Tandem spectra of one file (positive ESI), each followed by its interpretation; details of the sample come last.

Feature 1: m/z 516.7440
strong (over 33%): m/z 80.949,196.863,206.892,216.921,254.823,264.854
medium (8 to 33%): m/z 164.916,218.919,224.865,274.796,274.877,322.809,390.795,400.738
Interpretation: Likely inorganic or metal-containing ion. RT = 0.6 min

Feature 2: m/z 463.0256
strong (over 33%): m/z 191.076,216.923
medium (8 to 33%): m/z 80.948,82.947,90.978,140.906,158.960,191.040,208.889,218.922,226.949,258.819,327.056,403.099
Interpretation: Likely inorganic or metal-containing ion. RT = 0.6 min

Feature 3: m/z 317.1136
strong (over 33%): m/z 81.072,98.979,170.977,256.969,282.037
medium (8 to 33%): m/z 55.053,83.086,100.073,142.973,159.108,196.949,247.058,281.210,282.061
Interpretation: Low-mass fragments fit 83.086 C6H11+. Formula: undetermined. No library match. RT = 0.3 min

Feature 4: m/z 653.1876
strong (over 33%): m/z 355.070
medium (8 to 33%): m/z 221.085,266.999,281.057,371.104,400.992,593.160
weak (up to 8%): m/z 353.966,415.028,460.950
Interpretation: Likely siloxane background ion. RT = 0.1 min

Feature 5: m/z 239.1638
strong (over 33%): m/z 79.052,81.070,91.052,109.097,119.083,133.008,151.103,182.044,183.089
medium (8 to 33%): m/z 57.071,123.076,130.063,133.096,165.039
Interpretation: Low-mass fragments fit 57.071 C4H9+. Formula: undetermined. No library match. RT = 0.2 min

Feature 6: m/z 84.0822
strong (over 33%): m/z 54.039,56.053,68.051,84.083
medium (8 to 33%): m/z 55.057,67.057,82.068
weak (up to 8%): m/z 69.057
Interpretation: Precursor loses NH3 to 67.057. Low-mass fragments fit 68.051 C4H6N+. Formula: undetermined. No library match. RT = 0.6 min

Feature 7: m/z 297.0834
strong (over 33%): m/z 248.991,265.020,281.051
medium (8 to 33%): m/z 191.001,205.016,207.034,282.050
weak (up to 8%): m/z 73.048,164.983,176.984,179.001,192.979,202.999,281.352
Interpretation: Likely siloxane background ion. RT = 0.1 min

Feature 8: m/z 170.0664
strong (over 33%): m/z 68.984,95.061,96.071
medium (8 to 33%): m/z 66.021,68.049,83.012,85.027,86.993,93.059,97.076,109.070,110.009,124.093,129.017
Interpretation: Formula: undetermined. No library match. RT = 0.5 min

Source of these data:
Sample origin: Homo sapiens
Acquired on: Q-Tof Premier
Study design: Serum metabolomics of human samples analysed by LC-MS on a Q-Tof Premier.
Material: serum
Method: Q-Tof Premier
Data set: serum metabolomics
Accession: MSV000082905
